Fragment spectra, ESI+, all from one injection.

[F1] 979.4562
127.0414 [0.13]; 133.0480 [0.34]; 155.0703 [0.09] C8H11O3+; 211.0576 [0.14] C14H11S+; 437.3412 [0.10]; 438.3525 [0.10]; 455.3493 [0.53] C30H47O3+; 456.3544 [0.14]
473.3615 [1.00] C30H49O4+; 474.3638 [0.36]; 767.4586 [0.13]; 899.5015 [0.37] C46H75O17+; 900.5157 [0.24]; 901.5218 [0.07]
Likely formula C46H74O20S ([M+H]+, ion C46H75O20S+). Likely class: Prenol lipids. Retention time: 4.2 min.
Chance of each structure for C46H74O20S [M+H]+: Bacopaside I, CC(C)=CC1COC23CC4(CO2)C(CCC2C5(C)CCC(OC6OCC(O)C(OC7OC(COS(=O)(=O)O)C(O)C(O)C7O)C6OC6OC(CO)C(O)C6O)C(C)(C)C5CCC24C)C3C1(C)O, p=11%; CC(C)=CC1CC(C)(O)C2C3CCC4C5(C)CCC(OC6OCC(O)C(OC7OC(COS(=O)(=O)O)C(O)C(O)C7O)C6OC6OC(CO)C(O)C6O)C(C)(C)C5CCC4(C)C34COC2(C4)O1, p=5%; not listed, p=84%

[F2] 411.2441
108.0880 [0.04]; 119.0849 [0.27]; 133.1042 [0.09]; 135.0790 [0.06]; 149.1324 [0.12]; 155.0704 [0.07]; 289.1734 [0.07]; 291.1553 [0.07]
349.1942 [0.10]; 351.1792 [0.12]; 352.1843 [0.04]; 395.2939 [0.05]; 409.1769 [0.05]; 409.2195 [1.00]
Small ions: 155.0704 C8H11O3+, 149.1324 C11H17+, 119.0849 C9H11+. Retention time: 5.2 min.

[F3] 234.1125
84.0817 [0.09]; 99.9850 [0.08]; 114.0553 [1.00] C5H8NO2+; 115.0499 [0.06]; 127.0949 [0.07]; 130.0944 [0.11]; 155.9730 [0.10]; 156.9717 [0.07]
166.9860 [0.08]; 185.0143 [0.08]; 207.0313 [0.07]
Ion formula probably C13H16NO3+. Retention time: 2.1 min.

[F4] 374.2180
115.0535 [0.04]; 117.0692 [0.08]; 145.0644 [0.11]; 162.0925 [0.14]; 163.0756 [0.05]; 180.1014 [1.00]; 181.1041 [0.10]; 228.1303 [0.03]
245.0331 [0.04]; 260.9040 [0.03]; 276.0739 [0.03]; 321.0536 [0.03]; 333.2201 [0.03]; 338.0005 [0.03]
Candidate ion formulas, none certain: C19H36NO2S2+, score 0.25. Small ions: 117.0692 C9H9+. Retention time: 0.9 min.

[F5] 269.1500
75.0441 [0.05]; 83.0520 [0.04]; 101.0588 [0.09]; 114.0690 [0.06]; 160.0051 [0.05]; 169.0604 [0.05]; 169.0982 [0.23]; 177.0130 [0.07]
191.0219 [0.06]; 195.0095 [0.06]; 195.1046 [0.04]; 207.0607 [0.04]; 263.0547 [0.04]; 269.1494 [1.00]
Small ions: 169.0604 C7H9N2O3+, 75.0441 C3H7O2+. Retention time: 0.9 min.

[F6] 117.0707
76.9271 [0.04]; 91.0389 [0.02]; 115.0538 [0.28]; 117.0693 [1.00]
Ion formula probably C9H9+. A better scan would help confirm this. Retention time: 0.8 min.

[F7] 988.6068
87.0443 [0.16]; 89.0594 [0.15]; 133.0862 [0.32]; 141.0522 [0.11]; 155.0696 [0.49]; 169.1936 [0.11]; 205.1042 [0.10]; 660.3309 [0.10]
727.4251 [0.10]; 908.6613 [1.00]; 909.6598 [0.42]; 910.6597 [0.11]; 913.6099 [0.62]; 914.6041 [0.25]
Mass differences fit C2H2O3 to 914.6041. Small ions: 89.0594 C4H9O2+, 87.0443 C4H7O2+. Retention time: 5.7 min.

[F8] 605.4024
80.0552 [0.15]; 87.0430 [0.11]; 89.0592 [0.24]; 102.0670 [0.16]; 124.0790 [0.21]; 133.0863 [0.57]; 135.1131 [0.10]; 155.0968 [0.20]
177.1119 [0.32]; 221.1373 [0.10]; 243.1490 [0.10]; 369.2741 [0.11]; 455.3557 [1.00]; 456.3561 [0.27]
Small ions: 89.0592 C4H9O2+, 87.0430 C4H7O2+. Retention time: 4.6 min.

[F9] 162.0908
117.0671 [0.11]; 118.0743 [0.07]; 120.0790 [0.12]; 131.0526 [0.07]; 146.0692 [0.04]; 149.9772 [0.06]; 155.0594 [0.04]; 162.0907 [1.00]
Ion formula C10H12NO+; adduct and structure open. A better scan would help confirm this. Retention time: 2.5 min.

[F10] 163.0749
87.0411 [0.05]; 91.0504 [0.05]; 115.0527 [0.18]; 117.0693 [1.00] C9H9+; 118.0738 [0.07]; 121.0681 [0.06]; 122.0943 [0.07]; 127.0467 [0.08]
145.0256 [0.06]; 145.0647 [0.57] C10H9O+; 155.0622 [0.17]; 163.0734 [0.21] C10H11O2+ (precursor)
Likely formula C10H10O2 ([M+H]+, ion C10H11O2+). A better scan would help confirm this. Retention time: 0.9 min.

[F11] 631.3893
80.0543 [0.17]; 87.0452 [0.17]; 89.0598 [0.73] C4H9O2+; 102.0687 [0.37]; 124.0811 [0.22]; 133.0860 [1.00]; 146.0938 [0.50]; 155.0998 [0.30]
168.1065 [0.23]; 177.1122 [0.73]; 183.1403 [0.15]; 199.1257 [0.22]; 221.1418 [0.23]; 243.1529 [0.15]
Likely formula C29H58O14 ([M+H]+, ion C29H59O14+). Retention time: 4.5 min.

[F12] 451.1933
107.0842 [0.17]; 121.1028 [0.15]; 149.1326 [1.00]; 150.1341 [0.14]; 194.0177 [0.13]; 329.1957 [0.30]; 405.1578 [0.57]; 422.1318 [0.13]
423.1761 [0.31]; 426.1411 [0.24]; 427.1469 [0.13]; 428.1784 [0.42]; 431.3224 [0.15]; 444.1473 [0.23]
Small ions: 149.1326 C11H17+. Retention time: 5.2 min.

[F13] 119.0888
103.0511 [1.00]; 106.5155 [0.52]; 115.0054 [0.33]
Ion formula probably C6H15S+. A better scan would help confirm this. Retention time: 1.5 min.

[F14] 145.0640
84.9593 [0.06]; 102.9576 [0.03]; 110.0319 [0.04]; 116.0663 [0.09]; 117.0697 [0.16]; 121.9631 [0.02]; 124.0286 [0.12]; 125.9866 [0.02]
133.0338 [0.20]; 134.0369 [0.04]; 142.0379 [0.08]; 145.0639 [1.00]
Ion formula C10H9O+; adduct and structure open. A better scan would help confirm this. Retention time: 0.9 min.

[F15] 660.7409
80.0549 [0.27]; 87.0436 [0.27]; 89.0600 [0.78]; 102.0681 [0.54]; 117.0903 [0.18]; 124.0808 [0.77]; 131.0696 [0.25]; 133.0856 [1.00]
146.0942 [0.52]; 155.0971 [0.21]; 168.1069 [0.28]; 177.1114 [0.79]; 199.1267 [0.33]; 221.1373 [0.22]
Small ions: 89.0600 C4H9O2+, 87.0436 C4H7O2+. Retention time: 4.6 min.

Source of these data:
Organism: Homo sapiens
Mass spectrometer: maXis impact HD
Preparation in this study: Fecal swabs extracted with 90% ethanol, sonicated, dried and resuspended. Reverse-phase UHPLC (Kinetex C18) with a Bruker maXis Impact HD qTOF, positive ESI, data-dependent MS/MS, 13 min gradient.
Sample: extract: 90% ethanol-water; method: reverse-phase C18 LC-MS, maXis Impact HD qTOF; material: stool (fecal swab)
Study: American Gut Phase 1 - Metabolomics
Keywords: human, stool, fecal, metabolome
